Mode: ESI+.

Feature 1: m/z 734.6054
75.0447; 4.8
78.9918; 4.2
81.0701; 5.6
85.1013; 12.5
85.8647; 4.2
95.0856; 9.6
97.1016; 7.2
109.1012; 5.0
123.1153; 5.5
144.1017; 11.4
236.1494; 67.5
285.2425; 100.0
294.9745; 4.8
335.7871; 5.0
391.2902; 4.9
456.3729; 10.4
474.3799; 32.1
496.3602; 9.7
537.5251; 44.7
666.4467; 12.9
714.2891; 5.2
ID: Tentatively the lipid PE O-36:0 (C41H84NO7P, [M+H]+). Estimated probability 0.65. Elutes at 807 s.
Peaks: m/z 75.0447 C3H7O2+; m/z 81.0701 C6H9+; m/z 85.1013 C6H13+; m/z 95.0856 C7H11+; m/z 97.1016 C7H13+; m/z 109.1012 C8H13+; m/z 144.1017 C7H14NO2+; m/z 285.2425 C17H33O3+; m/z 537.5251 C35H69O3+

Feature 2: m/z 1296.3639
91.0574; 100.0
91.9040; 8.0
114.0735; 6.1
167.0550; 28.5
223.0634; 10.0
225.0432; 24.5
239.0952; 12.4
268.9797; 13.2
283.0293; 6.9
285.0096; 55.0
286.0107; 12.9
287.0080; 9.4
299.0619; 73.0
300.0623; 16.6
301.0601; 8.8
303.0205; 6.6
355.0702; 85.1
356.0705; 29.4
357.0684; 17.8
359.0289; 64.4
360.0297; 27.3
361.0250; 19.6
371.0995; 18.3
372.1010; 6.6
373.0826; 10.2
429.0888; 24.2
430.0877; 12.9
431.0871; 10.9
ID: Reads as siloxane background ion. Estimated probability 0.95. Elutes at 808 s.

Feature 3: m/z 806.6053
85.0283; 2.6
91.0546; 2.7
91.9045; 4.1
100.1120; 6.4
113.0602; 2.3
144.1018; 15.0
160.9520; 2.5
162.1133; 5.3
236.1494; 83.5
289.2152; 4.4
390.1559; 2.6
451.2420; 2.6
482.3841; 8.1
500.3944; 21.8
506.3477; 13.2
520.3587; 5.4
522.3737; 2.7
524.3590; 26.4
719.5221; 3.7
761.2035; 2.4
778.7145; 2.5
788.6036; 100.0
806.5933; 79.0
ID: By mass alone: 162.1133 C7H16NO3+, 100.1120 C6H14N+. Elutes at 809 s.

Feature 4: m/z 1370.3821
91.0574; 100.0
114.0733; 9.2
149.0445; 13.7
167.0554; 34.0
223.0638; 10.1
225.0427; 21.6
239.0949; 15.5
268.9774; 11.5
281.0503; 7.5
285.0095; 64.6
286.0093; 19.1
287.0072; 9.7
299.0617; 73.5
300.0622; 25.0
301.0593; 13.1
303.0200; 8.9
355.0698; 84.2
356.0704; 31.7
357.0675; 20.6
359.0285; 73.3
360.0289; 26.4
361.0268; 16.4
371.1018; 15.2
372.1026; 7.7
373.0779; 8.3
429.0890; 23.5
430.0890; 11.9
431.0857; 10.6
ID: Reads as siloxane background ion. Estimated probability 0.95. Elutes at 812 s.

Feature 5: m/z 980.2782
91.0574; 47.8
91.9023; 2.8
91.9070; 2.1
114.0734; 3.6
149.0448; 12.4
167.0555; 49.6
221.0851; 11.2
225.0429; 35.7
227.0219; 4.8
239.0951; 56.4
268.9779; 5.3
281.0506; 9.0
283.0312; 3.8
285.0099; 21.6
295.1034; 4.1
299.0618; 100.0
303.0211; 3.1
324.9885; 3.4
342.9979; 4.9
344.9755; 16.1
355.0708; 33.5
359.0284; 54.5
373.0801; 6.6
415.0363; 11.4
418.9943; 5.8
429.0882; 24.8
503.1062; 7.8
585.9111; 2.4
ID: Reads as siloxane background ion. Estimated probability 0.95. Elutes at 812 s.

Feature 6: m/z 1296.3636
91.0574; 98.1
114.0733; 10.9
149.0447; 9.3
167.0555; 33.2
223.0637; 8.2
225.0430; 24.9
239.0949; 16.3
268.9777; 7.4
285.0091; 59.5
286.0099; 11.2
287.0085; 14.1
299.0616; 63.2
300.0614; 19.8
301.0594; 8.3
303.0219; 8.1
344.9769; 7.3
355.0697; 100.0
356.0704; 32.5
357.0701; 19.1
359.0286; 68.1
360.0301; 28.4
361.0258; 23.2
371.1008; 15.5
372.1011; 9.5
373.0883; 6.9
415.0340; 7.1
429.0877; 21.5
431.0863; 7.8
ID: Reads as siloxane background ion. Estimated probability 0.95. Elutes at 813 s.

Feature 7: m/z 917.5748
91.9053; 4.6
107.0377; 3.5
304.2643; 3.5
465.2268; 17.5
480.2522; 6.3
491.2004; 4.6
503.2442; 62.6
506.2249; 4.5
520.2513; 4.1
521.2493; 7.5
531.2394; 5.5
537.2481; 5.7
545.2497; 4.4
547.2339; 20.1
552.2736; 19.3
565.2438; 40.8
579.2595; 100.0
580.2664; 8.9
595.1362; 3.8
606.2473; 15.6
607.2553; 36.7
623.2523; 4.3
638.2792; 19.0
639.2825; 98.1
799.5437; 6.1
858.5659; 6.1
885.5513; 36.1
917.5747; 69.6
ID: Best ion formula, uncertain: C56H77N4O7+. Estimated probability 0.54. Elutes at 815 s.
Structure candidates for C56H76N4O7 [M+H]+, most likely first: C=Cc1c(C)c2cc3nc(c4c5nc(cc6[nH]c(cc1[nH]2)c(C)c6CC)C(C)=C5C(=O)OC4(OC)C(=O)OC)C(CCC(=O)OCC=C(C)CCCC(C)CCCC(C)CCCC(C)C)C3C 0.27; C=Cc1c2[nH]c(c1C)C=C1N=C(C(=C(O)C(=O)OC)C3=NC(=CC4=NC(=C2)C(C)=C4CC)C(C)=C3C(=O)OC)C(CCC(=O)OCC=C(C)CCCC(C)CCCC(C)CCCC(C)C)C1C 0.04; none of these 0.69
Peaks: m/z 491.2004 C36H27O2+; m/z 537.2481 C32H33N4O4+; m/z 547.2339 C33H31N4O4+; m/z 565.2438 C33H33N4O5+; m/z 579.2595 C34H35N4O5+; m/z 606.2473 C37H36NO7+; m/z 607.2553 C35H35N4O6+; m/z 623.2523 C35H35N4O7+; m/z 639.2825 C36H39N4O7+; m/z 799.5437 C53H71N2O4+; m/z 885.5513 C55H73N4O6+ (CH4O lost); m/z 917.5747 precursor

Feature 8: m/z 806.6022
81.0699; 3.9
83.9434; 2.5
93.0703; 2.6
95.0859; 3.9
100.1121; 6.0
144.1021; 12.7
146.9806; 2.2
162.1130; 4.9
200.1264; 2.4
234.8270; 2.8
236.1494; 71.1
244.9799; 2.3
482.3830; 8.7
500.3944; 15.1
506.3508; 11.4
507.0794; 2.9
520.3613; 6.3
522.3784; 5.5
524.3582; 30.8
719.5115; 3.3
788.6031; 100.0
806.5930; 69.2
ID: By mass alone: 144.1021 C7H14NO2+, 100.1121 C6H14N+. Elutes at 815 s.

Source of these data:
Source given for the study: intertidal stromatolite eubacteria ensemble
MS platform: Q Exactive
Preparation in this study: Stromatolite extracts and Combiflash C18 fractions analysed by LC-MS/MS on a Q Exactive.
Material: stromatolite
Flag: 3
Setting: intertidal pool
Title: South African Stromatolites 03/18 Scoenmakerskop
